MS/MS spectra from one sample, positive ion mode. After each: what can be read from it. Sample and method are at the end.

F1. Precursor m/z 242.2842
m/z 86.0969 (I 1)(C5H12N+) m/z 142.1593 (I 3)(C9H20N+) m/z 184.2063 (I 1)(C12H26N+) m/z 186.2216 (I 2)(C12H28N+) m/z 242.2843 (I 100)(C16H36N+ (precursor))
Best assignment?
Tentatively Tetrabutylammonium, CCCC[N+](CCCC)(CCCC)CCCC (C16H36N, [M]+). Likely class: Organonitrogen compounds. Retention 1.4 min.
Candidates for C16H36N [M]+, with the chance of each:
- 0.63 Tetrabutylammonium, CCCC[N+](CCCC)(CCCC)CCCC
- 0.37 other

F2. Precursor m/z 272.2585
m/z 57.0707 (I 4)(C4H9+) m/z 58.0659 (I 8)(C3H8N+) m/z 70.0658 (I 1)(C4H8N+) m/z 71.0861 (I 2)(C5H11+) m/z 84.0816 (I 1)(C5H10N+) m/z 85.1017 (I 1)(C6H13+) m/z 97.0112 (I 1) m/z 104.0711 (I 15)(C4H10NO2+) m/z 175.0156 (I 1) m/z 175.1195 (I 1) m/z 187.0999 (I 1) m/z 216.1447 (I 2) m/z 272.2586 (I 100)(C16H34NO2+ (precursor))
What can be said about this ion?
[M+H]+ of C16H33NO2; probably 2-(Dodecyldimethylammonio)acetate, CCCCCCCCCCCC[N+](C)(C)CC(=O)[O-] or a near isomer. Likely class: Carboxylic acids and derivatives. Retention 1.6 min.
Candidates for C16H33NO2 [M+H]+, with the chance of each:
- 0.81 2-(Dodecyldimethylammonio)acetate, CCCCCCCCCCCC[N+](C)(C)CC(=O)[O-]
- 0.19 other

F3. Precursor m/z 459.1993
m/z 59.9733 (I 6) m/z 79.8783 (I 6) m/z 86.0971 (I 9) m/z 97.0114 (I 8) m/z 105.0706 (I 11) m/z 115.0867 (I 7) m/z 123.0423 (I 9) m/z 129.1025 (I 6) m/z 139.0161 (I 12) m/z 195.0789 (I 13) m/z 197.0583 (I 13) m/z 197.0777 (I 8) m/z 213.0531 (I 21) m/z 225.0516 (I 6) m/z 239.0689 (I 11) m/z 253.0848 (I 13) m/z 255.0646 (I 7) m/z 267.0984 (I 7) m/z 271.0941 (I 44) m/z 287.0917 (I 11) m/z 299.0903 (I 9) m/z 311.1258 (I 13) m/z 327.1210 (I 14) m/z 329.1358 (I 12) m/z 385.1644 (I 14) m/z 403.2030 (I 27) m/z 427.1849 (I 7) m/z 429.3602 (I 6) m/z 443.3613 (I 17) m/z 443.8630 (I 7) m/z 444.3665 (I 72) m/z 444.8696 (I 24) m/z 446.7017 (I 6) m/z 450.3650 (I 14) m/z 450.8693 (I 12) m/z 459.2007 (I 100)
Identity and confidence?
Fragments with one fitting formula: 129.1025 C6H13N2O+, 115.0867 C5H11N2O+, 105.0706 C8H9+, 86.0971 C5H12N+. Retention 1.4 min.

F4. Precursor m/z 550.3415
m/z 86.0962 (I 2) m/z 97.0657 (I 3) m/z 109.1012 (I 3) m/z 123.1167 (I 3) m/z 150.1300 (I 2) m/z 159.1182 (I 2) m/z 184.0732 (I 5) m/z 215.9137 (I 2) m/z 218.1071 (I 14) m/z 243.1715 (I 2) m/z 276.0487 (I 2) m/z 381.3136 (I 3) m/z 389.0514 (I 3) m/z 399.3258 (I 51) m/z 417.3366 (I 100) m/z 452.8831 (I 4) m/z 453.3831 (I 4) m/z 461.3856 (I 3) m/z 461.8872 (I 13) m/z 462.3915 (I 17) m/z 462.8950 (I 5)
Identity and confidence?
The ion is C27H52NO8S+. Retention 1.5 min.

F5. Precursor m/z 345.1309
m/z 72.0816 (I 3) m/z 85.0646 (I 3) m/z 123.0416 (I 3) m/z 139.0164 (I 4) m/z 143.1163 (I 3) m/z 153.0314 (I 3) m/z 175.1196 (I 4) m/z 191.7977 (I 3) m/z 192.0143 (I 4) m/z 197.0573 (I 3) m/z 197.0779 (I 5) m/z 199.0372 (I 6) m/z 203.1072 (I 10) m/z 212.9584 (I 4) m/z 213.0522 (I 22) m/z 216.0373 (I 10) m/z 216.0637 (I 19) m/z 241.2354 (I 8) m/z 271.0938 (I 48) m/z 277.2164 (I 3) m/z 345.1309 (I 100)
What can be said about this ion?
Best ion formula, uncertain: C17H22NaO6+. Retention 1.4 min.

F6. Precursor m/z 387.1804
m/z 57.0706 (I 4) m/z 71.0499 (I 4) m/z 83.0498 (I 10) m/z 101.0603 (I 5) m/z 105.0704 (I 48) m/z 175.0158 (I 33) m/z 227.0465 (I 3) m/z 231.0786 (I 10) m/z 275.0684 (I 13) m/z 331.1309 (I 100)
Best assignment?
Best ion formula, uncertain: C22H27O6+. A better scan would help confirm this. The spectrum may be mixed. Retention 1.6 min.

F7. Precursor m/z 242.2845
m/z 86.0971 (I 1)(C5H12N+) m/z 142.1592 (I 3)(C9H20N+) m/z 184.2066 (I 1)(C12H26N+) m/z 186.2219 (I 2)(C12H28N+) m/z 242.2844 (I 100)(C16H36N+ (precursor))
Identity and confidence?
Tentatively Tetrabutylammonium, CCCC[N+](CCCC)(CCCC)CCCC (C16H36N, [M]+). Retention 1.6 min.
Candidates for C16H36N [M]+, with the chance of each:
- 0.63 Tetrabutylammonium, CCCC[N+](CCCC)(CCCC)CCCC
- 0.37 other

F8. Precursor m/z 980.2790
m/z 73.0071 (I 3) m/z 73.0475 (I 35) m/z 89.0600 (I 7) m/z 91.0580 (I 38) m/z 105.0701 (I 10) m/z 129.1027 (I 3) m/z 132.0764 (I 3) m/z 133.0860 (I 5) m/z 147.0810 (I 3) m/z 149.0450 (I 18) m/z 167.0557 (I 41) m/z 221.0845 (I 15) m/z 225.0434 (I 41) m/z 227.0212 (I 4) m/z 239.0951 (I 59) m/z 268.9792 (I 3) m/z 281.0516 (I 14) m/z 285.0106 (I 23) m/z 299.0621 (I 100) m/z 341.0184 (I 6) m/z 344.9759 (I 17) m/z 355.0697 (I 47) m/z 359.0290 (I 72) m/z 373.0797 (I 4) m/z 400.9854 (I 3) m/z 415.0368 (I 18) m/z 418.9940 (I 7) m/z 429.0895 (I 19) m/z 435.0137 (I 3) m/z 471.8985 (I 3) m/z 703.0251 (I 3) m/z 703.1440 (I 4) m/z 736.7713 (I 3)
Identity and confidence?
Fragments with one fitting formula: 149.0450 C5H9O5+, 105.0701 C8H9+, 89.0600 C4H9O2+. Retention 1.5 min.

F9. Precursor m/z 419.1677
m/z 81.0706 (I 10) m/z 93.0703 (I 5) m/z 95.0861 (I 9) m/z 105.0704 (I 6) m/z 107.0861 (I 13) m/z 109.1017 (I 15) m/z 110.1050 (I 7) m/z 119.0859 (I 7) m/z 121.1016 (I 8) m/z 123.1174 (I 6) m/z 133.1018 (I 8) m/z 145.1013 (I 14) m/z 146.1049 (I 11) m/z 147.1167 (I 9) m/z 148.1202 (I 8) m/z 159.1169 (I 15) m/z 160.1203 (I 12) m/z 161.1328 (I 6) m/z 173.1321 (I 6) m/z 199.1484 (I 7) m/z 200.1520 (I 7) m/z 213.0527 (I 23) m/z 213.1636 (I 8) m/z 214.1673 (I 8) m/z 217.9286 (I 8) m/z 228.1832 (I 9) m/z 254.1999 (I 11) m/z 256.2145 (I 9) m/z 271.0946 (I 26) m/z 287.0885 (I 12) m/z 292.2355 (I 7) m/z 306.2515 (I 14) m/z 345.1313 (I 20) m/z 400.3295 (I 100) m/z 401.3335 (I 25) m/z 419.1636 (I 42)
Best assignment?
Best ion formula, uncertain: C20H28NaO8+. This ion alone may not settle the call. Retention 1.4 min.

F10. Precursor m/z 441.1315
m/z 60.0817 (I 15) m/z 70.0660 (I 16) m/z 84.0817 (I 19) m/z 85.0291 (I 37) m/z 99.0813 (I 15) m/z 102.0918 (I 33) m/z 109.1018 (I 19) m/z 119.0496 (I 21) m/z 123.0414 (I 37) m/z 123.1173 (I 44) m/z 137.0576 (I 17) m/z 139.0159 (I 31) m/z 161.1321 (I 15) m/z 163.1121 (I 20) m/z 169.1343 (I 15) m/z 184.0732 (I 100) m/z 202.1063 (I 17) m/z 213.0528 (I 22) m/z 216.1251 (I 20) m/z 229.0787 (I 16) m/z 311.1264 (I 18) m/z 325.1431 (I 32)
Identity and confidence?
Fragments with one fitting formula: 169.1343 C9H17N2O+, 163.1121 C11H15O+, 123.1173 C9H15+, 109.1018 C8H13+, 102.0918 C5H12NO+, 99.0813 C6H11O+, 85.0291 C4H5O2+, 84.0817 C5H10N+, 70.0660 C4H8N+, 60.0817 C3H10N+. Commonly read as 85.0291 (the acylcarnitine marker), 84.0817 (lysine or pipecolate immonium), 70.0660 (proline immonium), though other structures fit. Retention 1.5 min.

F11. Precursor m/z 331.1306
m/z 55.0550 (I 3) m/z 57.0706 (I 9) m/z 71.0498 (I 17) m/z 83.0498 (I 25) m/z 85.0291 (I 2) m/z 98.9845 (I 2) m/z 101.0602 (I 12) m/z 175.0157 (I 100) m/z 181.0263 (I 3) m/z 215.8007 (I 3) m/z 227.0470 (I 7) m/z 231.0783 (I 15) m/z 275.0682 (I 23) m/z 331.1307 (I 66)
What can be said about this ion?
Losses from the precursor: C4H8 to 275.0682. Tentative formulas, best first: C15H24O6P+ (92% of fragment height). The first would be C15H23O6P as [M+H]+. Under C15H24O6P+: fragment formulas: 275.0682 C11H16O6P+, 231.0783 C10H16O4P+, 227.0470 C10H12O4P+, 175.0157 C6H8O4P+, 101.0602 C5H9O2+, 83.0498 C5H7O+, 71.0498 C4H7O+, 57.0706 C4H9+. Retention 1.5 min.

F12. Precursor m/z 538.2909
m/z 67.0548 (I 3) m/z 79.0548 (I 3) m/z 81.0707 (I 4)(C6H9+) m/z 86.0970 (I 30)(C5H12N+) m/z 91.0548 (I 3) m/z 93.0705 (I 4)(C7H9+) m/z 95.0860 (I 4) m/z 104.1075 (I 3) m/z 105.0702 (I 2) m/z 107.0859 (I 2) m/z 119.0859 (I 3) m/z 121.1017 (I 4) m/z 146.9820 (I 100)(C2H5NaO4P+) m/z 161.1332 (I 3) m/z 333.2430 (I 22)(C21H33O3+) m/z 338.2326 (I 4) m/z 355.2246 (I 18) m/z 479.2176 (I 53)(C23H37NaO7P+) m/z 538.2913 (I 10)(C26H46NNaO7P+ (precursor))
Annotation?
Likely formula C26H46NO7P ([M+Na]+, ion C26H46NNaO7P+). Likely class: Glycerophospholipids. Retention 1.6 min.

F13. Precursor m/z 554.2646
m/z 60.9209 (I 4) m/z 71.0737 (I 3) m/z 81.0705 (I 2) m/z 86.0971 (I 71)(C5H12N+) m/z 104.1074 (I 5)(C5H14NO+) m/z 162.9560 (I 100)(C2H5KO4P+) m/z 184.0736 (I 3) m/z 200.0424 (I 2) m/z 310.0723 (I 2) m/z 333.2431 (I 7)(C21H33O3+) m/z 495.1919 (I 51)(C23H37KO7P+)
Annotation?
A weak lead: LPC 18:4, C26H46NO7P, [M+K]+. Retention 1.6 min.

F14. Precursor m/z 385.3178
m/z 57.0706 (I 2)(C4H9+) m/z 69.0706 (I 1) m/z 70.0658 (I 6)(C4H8N+) m/z 71.0497 (I 2)(C4H7O+) m/z 81.0704 (I 2)(C6H9+) m/z 83.0495 (I 1) m/z 85.0289 (I 1) m/z 95.0611 (I 1) m/z 95.0858 (I 2)(C7H11+) m/z 102.0918 (I 2)(C5H12NO+) m/z 105.0702 (I 3)(C8H9+) m/z 109.1016 (I 2)(C8H13+) m/z 111.0443 (I 1) m/z 112.0876 (I 3)(C5H10N3+) m/z 115.0871 (I 4)(C5H11N2O+) m/z 116.0709 (I 2)(C5H10NO2+) m/z 119.0495 (I 18)(C8H7O+) m/z 121.0654 (I 1) m/z 123.0416 (I 1) m/z 123.1172 (I 2)(C9H15+) m/z 129.0553 (I 3)(C6H9O3+) m/z 135.1171 (I 2) m/z 144.1023 (I 6)(C7H14NO2+) m/z 158.0926 (I 3)(C6H12N3O2+) m/z 186.1239 (I 38)(C8H16N3O2+) m/z 187.1077 (I 2)(C8H15N2O3+) m/z 200.2018 (I 1) m/z 202.1076 (I 1) m/z 240.2323 (I 1) m/z 324.3285 (I 1) m/z 325.2856 (I 2)(C19H37N2O2+) m/z 326.2695 (I 12)(C19H36NO3+) m/z 345.1414 (I 2) m/z 368.2390 (I 1) m/z 368.2912 (I 23)(C20H38N3O3+) m/z 385.3180 (I 100)(C20H41N4O3+ (precursor))
Annotation?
[M+H]+ of C20H40N4O3; probably Ethyl lauroyl arginate, CCCCCCCCCCCC(=O)NC(CCCN=C(N)N)C(=O)OCC or a near isomer. Likely class: Carboxylic acids and derivatives. Retention 1.6 min.
Candidates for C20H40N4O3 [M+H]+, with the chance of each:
- 0.76 Ethyl lauroyl arginate, CCCCCCCCCCCC(=O)NC(CCCN=C(N)N)C(=O)OCC
- 0.24 other

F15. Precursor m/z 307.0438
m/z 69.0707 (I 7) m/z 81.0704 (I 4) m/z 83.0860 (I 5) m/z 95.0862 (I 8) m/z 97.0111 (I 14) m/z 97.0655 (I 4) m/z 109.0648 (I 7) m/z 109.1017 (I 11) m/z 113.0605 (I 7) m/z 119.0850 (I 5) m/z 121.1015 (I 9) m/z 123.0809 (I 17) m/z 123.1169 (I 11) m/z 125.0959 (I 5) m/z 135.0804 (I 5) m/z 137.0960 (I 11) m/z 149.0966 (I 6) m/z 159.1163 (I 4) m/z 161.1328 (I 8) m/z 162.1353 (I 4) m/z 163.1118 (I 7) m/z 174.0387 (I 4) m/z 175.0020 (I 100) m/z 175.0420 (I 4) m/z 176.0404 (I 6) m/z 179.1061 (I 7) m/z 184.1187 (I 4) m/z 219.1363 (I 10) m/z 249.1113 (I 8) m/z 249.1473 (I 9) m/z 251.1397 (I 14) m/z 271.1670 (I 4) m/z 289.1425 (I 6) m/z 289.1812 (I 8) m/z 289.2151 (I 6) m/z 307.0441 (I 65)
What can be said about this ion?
Losses from the precursor: C5H8O4 to 175.0020. Fragments with one fitting formula: 123.0809 C8H11O+, 113.0605 C6H9O2+, 95.0862 C7H11+, 83.0860 C6H11+, 69.0707 C5H9+. Tentative formulas, best first: C15H12FO4S+ (43% of fragment height). Retention 1.4 min.

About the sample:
Organism or sample type: Danio rerio
Mass spectrometer: Thermo Q Exactive HF-X Orbitrap
Material: muscle
Genotype: wild type
Time: 4 weeks
Method: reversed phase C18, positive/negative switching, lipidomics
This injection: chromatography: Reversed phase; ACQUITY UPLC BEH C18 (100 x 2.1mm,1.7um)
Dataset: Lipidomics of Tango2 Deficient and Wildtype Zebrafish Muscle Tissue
